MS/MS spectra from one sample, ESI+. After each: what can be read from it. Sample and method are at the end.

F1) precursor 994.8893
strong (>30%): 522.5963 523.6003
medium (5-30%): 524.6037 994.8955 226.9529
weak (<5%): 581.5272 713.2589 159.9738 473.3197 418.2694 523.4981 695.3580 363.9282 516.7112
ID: Best ion formula, uncertain: C64H116NO6+. This scan alone may not settle the call. Some main peaks are unassigned, so the spectrum may be mixed. Elutes at 619 s.

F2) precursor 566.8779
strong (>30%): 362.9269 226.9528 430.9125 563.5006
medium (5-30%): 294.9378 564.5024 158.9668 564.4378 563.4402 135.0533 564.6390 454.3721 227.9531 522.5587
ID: Reads as inorganic or metal-containing ion. This scan alone may not settle the call. (p = 0.60). Elutes at 666 s.

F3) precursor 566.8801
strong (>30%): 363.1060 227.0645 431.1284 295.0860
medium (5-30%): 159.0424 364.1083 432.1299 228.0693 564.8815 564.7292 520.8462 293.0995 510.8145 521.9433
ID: Reads as inorganic or metal-containing ion. This scan alone may not settle the call. (p = 0.64). Elutes at 699 s.

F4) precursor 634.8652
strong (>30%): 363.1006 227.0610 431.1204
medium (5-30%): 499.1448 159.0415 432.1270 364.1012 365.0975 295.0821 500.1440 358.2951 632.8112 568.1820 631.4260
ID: Reads as inorganic or metal-containing ion. This scan alone may not settle the call. (p = 0.51). Elutes at 720 s.

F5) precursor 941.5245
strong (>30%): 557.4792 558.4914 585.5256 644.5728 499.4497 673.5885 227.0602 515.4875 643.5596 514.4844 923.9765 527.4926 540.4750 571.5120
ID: Tentatively Amphotericin B, CC1C=CC=CC=CC=CC=CC=CC=CC(OC2OC(C)C(O)C(N)C2O)CC2OC(O)(CC(O)CC(O)C(O)CCC(O)CC(O)CC(=O)OC(C)C(C)C1O)CC(O)C2C(=O)O or a related isomer (C47H73NO17, [M+NH4]+). (p = 0.56). Elutes at 726 s.
Candidates for C47H73NO17 [M+NH4]+, with the chance of each: Amphotericin B, CC1C=CC=CC=CC=CC=CC=CC=CC(OC2OC(C)C(O)C(N)C2O)CC2OC(O)(CC(O)CC(O)C(O)CCC(O)CC(O)CC(=O)OC(C)C(C)C1O)CC(O)C2C(=O)O 0.36; none of these 0.64

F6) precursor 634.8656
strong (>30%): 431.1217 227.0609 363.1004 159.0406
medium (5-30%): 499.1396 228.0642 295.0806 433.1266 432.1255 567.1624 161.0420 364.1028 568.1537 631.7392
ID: Reads as inorganic or metal-containing ion. This scan alone may not settle the call. (p = 0.60). Elutes at 750 s.

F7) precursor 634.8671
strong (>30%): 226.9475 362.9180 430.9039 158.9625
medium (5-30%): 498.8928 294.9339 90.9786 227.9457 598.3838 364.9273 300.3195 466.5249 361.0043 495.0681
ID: Reads as inorganic or metal-containing ion. This scan alone may not settle the call. (p = 0.70). Elutes at 751 s.

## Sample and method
Organism or sample type: Cyanobacteria
Acquired on: maXis
Preparation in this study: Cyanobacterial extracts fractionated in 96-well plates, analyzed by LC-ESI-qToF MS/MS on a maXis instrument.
Method: LC-ESI-qToF MS/MS, maXis
Dataset: Cyanobacteria
